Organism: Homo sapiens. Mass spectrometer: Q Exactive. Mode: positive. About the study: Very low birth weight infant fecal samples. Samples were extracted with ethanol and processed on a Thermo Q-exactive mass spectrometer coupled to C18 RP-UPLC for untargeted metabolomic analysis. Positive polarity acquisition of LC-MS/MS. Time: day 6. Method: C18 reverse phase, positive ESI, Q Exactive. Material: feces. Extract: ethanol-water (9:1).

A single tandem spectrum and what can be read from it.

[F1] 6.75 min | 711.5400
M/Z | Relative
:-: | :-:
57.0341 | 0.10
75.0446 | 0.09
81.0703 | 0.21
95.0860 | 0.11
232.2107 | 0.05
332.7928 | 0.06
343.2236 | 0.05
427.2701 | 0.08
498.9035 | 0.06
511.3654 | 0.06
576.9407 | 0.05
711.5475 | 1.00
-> Fragments with one fitting formula: 95.0860 C7H11+, 81.0703 C6H9+, 75.0446 C3H7O2+, 57.0341 C3H5O+. No formula scored well. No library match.
